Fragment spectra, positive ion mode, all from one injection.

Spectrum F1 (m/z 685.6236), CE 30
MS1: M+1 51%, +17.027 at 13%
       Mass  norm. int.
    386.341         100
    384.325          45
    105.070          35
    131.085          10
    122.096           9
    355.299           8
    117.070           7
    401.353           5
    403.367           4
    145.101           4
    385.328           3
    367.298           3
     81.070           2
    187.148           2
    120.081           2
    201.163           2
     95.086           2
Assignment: Tentative composition C44H81N2O3+. Eluted at 20.5 min.

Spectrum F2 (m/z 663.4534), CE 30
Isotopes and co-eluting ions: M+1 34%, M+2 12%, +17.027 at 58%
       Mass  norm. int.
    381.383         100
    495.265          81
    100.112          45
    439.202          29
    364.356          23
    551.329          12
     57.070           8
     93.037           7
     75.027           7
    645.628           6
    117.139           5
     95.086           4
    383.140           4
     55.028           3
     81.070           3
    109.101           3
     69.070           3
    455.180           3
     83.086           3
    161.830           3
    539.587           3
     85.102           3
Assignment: Likely formula C42H63O4P ([M+H]+, ion C42H64O4P+). Eluted at 20.5 min.

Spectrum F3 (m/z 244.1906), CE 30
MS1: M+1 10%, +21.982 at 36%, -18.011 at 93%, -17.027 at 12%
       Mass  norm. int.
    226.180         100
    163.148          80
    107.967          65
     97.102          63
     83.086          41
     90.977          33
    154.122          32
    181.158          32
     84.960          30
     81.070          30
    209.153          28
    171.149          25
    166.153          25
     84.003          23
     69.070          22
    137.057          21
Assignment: [M+H]+ of C13H25NO3; a weak lead is N-Undecanoylglycine, CCCCCCCCCCC(=O)NCC(=O)O or something close to it. Eluted at 20.6 min.
Fragment ions: 69.070: C5H9+ (loss of C8H17NO3); 81.070: C6H9+ (loss of C7H17NO3); 83.086: C6H11+ (loss of C7H15NO3); 97.102: C7H13+ (loss of C6H13NO3); 154.122: C9H16NO+ (loss of C4H10O2); 163.148: C12H19+ (loss of CH7NO3); 181.158: C12H21O+ (loss of CH5NO2); 209.153: C13H21O2+ (loss of H2O + NH3); 226.180: C13H24NO2+ (loss of H2O)
Candidates for C13H25NO3 [M+H]+, with the chance of each: N-Undecanoylglycine, CCCCCCCCCCC(=O)NCC(=O)O (0.57); none of these (0.43)

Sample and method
Acquired on: Thermo Q Exactive HF-X Orbitrap
Preparation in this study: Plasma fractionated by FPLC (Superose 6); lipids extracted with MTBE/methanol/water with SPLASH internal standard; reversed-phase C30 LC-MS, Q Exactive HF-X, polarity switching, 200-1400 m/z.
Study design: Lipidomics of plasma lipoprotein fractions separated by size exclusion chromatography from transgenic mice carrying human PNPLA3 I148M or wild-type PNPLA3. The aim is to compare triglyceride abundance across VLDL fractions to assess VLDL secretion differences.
Method: reversed phase C30, polarity switching
Run type: pooled QC
This injection: sample source: Plasma VLDL Fraction; sec fraction: QC Pool
Title: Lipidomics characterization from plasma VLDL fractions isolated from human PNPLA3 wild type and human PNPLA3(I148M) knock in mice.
